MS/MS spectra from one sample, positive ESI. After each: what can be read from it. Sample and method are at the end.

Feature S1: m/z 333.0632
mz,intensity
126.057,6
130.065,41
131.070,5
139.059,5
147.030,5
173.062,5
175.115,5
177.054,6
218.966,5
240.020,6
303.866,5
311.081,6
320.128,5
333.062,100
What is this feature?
Likely Sulfadimethoxine, COc1cc(NS(=O)(=O)c2ccc(N)cc2)nc(OC)n1 or a close isomer (C12H14N4O4S, [M+Na]+). Likely class: Benzene and substituted derivatives. This ion alone may not settle the call. Estimated probability 0.87. Observed at 203 s.
Peaks:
  130.065 = C9H8N+
  240.020 = C10H7N3NaOS+ loss of C2H7NO3
  333.062 = C12H14N4NaO4S+ (precursor)

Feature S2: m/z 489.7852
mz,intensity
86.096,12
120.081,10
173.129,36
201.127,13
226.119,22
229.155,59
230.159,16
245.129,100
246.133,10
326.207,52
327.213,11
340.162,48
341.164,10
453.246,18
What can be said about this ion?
Fragments with one fitting formula: 120.081 C8H10N+, 86.096 C5H12N+. Formula: undetermined. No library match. Observed at 169 s.

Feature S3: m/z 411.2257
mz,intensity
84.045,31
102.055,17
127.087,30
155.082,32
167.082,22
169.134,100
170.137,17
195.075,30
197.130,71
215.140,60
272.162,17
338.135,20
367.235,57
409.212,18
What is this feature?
Tentative composition C19H31N4O6+. A better scan would help confirm this. Estimated probability 0.76. Observed at 176 s.
Peaks:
  84.045 = C4H6NO+
  102.055 = C4H8NO2+
  127.087 = C6H11N2O+
  155.082 = C7H11N2O2+
  167.082 = C8H11N2O2+
  169.134 = C9H17N2O+
  215.140 = C10H19N2O3+
  272.162 = C12H22N3O4+
  338.135 = C15H20N3O6+ loss of C4H11N
  367.235 = C18H31N4O4+ loss of CO2

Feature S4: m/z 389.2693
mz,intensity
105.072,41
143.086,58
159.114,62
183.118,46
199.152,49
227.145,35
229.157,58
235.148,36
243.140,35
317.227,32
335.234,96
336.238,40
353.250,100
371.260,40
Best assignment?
Ion formula C24H37O4+; adduct and structure open. Observed at 264 s.

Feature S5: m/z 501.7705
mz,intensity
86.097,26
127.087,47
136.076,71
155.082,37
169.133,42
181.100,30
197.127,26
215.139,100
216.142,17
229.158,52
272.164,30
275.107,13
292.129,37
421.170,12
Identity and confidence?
Fragments with one fitting formula: 136.076 C8H10NO+, 127.087 C6H11N2O+, 86.097 C5H12N+. Formula: undetermined. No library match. Observed at 163 s.

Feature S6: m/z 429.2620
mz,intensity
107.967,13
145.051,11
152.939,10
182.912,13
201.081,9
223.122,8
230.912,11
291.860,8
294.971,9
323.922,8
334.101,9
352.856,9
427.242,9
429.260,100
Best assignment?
Ion formula C24H38NaO5+; adduct and structure open. A better scan would help confirm this. Observed at 265 s.

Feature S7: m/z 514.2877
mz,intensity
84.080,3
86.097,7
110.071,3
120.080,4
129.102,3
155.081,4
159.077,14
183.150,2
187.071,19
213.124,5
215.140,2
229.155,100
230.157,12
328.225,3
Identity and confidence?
Tentative composition C23H40N5O8+. Estimated probability 0.67. Observed at 155 s.
Peaks:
  86.097 = C5H12N+
  155.081 = C7H11N2O2+
  159.077 = C6H11N2O3+
  187.071 = C7H11N2O4+
  213.124 = C10H17N2O3+
  229.155 = C11H21N2O3+

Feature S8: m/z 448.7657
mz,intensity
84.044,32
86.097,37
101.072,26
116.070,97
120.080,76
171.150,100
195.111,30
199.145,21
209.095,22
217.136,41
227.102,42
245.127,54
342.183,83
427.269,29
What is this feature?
Fragments with one fitting formula: 171.150 C9H19N2O+, 101.072 C4H9N2O+, 86.097 C5H12N+, 84.044 C4H6NO+. Formula: undetermined. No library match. Observed at 177 s.

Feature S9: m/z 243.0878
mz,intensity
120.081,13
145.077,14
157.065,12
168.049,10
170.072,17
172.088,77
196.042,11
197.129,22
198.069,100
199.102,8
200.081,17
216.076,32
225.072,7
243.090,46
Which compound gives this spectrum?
[M+H]+ of C12H10N4O2, probably lumichrome, Cc1cc2nc3[nH]c(=O)[nH]c(=O)c3nc2cc1C. Likely class: Pteridines and derivatives. Estimated probability 0.88. Observed at 179 s.
Peaks:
  145.077 = C9H9N2+ loss of C3H2N2O2
  170.072 = C10H8N3+ loss of C2H3NO2
  172.088 = C10H10N3+ loss of C2HNO2
  200.081 = C11H10N3O+ loss of HNCO
  216.076 = C11H10N3O2+ loss of HCN
  243.090 = C12H11N4O2+ (precursor)
Candidates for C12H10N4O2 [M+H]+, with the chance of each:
  88% lumichrome, Cc1cc2nc3[nH]c(=O)[nH]c(=O)c3nc2cc1C
  12% something else

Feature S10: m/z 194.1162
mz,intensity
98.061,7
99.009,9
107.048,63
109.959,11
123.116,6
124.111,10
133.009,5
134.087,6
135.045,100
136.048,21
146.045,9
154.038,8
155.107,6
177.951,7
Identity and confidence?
Tentative composition C11H16NO2+. A better scan would help confirm this. Estimated probability 0.86. Observed at 226 s.
Peaks:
  98.061 = C5H8NO+ loss of C6H8O
  107.048 = C7H7O+ loss of C4H9NO
  123.116 = C9H15+ loss of C2HNO2
  135.045 = C8H7O2+ loss of C3H9N
  155.107 = C9H15O2+ loss of C2HN
Candidates, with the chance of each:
  11% (4-carboxyphenyl)methyl-trimethylazanium, C[N+](C)(C)Cc1ccc(C(=O)O)cc1 as [M]+
  3% 2-phenyl-2-(trimethylazaniumyl)acetate, C[N+](C)(C)C(C(=O)[O-])c1ccccc1 as [M+H]+
  3% C[N+](C)(C)CC(=O)c1ccc(O)cc1 as [M]+ (in silico)
  83% something else

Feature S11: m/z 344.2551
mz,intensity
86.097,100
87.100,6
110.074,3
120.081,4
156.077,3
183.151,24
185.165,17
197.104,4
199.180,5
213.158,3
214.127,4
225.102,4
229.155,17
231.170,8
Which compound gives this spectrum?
Tentatively Leu-Val-Ile, CCC(C)C(NC(=O)C(NC(=O)C(N)CC(C)C)C(C)C)C(=O)O or a related isomer (C17H33N3O4, [M+H]+). Estimated probability 0.51. Observed at 157 s.
Peaks:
  86.097 = C5H12N+
  120.081 = C8H10N+
  183.151 = C10H19N2O+
  185.165 = C10H21N2O+
  199.180 = C11H23N2O+
  229.155 = C11H21N2O3+
  231.170 = C11H23N2O3+

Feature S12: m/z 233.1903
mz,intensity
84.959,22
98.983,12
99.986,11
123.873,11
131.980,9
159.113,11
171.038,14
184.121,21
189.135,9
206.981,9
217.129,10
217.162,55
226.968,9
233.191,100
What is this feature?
Ion formula C16H25O+; adduct and structure open. A better scan would help confirm this. Much of the strong signal is not assigned to this ion. Observed at 247 s.

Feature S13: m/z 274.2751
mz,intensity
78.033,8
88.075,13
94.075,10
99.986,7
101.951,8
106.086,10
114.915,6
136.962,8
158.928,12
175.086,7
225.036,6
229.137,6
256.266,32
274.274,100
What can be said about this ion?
Tentative composition C16H36NO2+. Observed at 261 s.

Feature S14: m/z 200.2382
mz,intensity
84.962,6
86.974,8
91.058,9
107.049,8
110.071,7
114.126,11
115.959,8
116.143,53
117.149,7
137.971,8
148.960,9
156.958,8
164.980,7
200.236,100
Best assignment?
Fragments with one fitting formula: 116.143 C7H18N+. Formula: undetermined. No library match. Observed at 230 s.

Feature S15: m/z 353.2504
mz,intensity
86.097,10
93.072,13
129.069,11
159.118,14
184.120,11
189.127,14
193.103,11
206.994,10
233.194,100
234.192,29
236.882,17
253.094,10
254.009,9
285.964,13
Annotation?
Fragments with one fitting formula: 129.069 C10H9+, 86.097 C5H12N+. Formula: undetermined. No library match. Observed at 246 s.

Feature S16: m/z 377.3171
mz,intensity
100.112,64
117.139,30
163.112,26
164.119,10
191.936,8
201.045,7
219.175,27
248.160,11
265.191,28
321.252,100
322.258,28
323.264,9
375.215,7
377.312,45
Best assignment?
Ion formula C23H41N2O2+; adduct and structure open. A better scan would help confirm this. Estimated probability 0.94. Observed at 244 s.
Peaks:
  100.112 = C6H14N+
  117.139 = C6H17N2+
  163.112 = C11H15O+
  219.175 = C15H23O+
  265.191 = C15H25N2O2+
Candidates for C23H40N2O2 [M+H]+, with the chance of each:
  17% CC(C)(C)c1cc(CCC(=O)NCCCCCCN)cc(C(C)(C)C)c1O
  3% CCCCCC(N)NC(=O)CCc1cc(C(C)(C)C)c(O)c(C(C)(C)C)c1
  80% something else

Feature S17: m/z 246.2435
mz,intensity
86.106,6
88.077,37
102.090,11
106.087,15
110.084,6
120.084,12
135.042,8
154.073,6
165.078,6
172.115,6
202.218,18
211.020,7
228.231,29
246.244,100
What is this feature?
Ion formula C14H32NO2+; adduct and structure open. Observed at 219 s.

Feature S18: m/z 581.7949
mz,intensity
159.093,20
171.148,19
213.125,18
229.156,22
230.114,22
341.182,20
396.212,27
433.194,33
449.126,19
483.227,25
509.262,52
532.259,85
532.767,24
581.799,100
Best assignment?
Formula: undetermined. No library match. Observed at 187 s.

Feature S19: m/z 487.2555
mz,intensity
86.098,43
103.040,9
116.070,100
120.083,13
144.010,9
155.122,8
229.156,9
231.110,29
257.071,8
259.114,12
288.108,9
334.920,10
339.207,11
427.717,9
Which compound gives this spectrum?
Ion C25H35N4O6+, likely [M+H]+ of C25H34N4O6; structure open. Estimated probability 0.75. Observed at 195 s.
Peaks:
  86.098 = C5H12N+
  116.070 = C5H10NO2+
  229.156 = C11H21N2O3+
  257.071 = C17H9N2O+
  339.207 = C21H27N2O2+
Candidates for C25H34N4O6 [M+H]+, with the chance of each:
  11% CCC(C)C(NC(=O)C(Cc1ccccc1)NC(=O)C1CCC(=O)N1)C(=O)N1CCCC1C(=O)O (in silico)
  4% CCC(C)C(NC(=O)C(Cc1c[nH]c2ccccc12)NC(=O)C(C)O)C(=O)N1CCCC1C(=O)O (in silico)
  85% something else

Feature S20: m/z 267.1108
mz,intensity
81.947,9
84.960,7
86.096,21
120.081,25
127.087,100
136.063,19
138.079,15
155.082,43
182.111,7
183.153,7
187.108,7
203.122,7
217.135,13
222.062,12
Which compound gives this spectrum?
Tentative composition C14H16N2NaO2+. This ion alone may not settle the call. Estimated probability 0.59. Observed at 170 s.
Peaks:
  120.081 = C8H10N+
  127.087 = C6H11N2O+
  136.063 = C7H8N2O+•
  138.079 = C7H10N2O+•
  155.082 = C7H11N2O2+

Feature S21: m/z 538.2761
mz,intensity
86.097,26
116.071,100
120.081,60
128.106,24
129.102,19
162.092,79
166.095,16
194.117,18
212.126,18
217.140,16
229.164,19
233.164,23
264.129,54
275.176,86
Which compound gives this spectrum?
Ion C26H40N3O9+, likely [M+H]+ of C26H39N3O9; structure open. A better scan would help confirm this. Estimated probability 0.79. Observed at 192 s.
Peaks:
  86.097 = C5H12N+
  116.071 = C5H10NO2+
  120.081 = C8H10N+
  129.102 = C6H13N2O+
  162.092 = C10H12NO+
  194.117 = C11H16NO2+
  233.164 = C14H21N2O+
  275.176 = C16H23N2O2+

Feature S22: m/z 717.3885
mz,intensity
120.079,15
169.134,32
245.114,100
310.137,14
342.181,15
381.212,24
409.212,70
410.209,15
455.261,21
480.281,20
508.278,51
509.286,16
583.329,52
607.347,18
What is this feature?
Fragments with one fitting formula: 169.134 C9H17N2O+. Formula: undetermined. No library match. Observed at 216 s.

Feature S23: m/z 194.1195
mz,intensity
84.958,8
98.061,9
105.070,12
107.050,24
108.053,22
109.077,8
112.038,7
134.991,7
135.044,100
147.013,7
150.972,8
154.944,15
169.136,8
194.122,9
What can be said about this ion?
Fragments with one fitting formula: 107.050 C7H7O+, 105.070 C8H9+, 98.061 C5H8NO+. Formula: undetermined. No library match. Observed at 243 s.

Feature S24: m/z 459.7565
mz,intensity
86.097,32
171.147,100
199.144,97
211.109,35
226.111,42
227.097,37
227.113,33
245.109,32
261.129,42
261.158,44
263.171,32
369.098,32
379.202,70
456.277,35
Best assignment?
Fragments with one fitting formula: 86.097 C5H12N+. Formula: undetermined. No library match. Observed at 178 s.

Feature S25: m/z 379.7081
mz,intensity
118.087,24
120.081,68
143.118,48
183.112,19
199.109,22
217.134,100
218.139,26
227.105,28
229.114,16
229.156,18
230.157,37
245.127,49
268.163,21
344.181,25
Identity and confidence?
Fragments with one fitting formula: 120.081 C8H10N+, 118.087 C5H12NO2+. Formula: undetermined. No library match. Observed at 167 s.

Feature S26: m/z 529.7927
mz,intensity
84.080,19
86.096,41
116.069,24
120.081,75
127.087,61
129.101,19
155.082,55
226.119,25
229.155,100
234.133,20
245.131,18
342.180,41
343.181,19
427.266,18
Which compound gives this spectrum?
Fragments with one fitting formula: 127.087 C6H11N2O+, 120.081 C8H10N+, 86.096 C5H12N+. Formula: undetermined. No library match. Observed at 177 s.

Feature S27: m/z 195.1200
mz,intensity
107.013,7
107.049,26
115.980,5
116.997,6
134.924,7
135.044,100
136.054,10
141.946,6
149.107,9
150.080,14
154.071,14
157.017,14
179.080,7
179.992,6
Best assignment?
Tentative composition C11H16NO2+. The selected precursor is its M+1 isotope peak. Estimated probability 0.54. Observed at 254 s.

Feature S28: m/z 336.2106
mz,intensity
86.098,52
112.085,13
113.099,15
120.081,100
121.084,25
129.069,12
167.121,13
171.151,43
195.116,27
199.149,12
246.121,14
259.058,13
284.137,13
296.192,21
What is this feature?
Tentative composition C18H30N3OS+. Much of the strong signal is not assigned to this ion. Observed at 188 s.

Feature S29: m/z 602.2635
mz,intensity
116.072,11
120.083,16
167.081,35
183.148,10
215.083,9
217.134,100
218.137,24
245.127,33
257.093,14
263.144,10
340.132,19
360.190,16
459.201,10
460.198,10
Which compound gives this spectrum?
Ion C29H40N5O7S+, likely [M+H]+ of C29H39N5O7S; structure open. A better scan would help confirm this. Estimated probability 0.90. Observed at 191 s.
Peaks:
  116.072 = C5H10NO2+
  167.081 = C8H11N2O2+
  215.083 = C12H11N2O2+
  217.134 = C13H17N2O+
  340.132 = C15H22N3O4S+
Candidates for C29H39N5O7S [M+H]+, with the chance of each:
  20% CSCCC(NC(=O)C1CCC(=O)N1)C(=O)N1CCCC1C(=O)NC(Cc1ccccc1)C(=O)N1CCCC1C(=O)O (in silico)
  80% something else

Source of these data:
Source given for the study: multiple bacteria species
Instrument: maXis
Strain: Bacteroides sp. 2_1_16
Material: bacterial culture
Medium: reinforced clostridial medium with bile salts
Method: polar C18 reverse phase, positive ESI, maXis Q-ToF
Time: 72 h anaerobic incubation
Extract: methanol
Dataset: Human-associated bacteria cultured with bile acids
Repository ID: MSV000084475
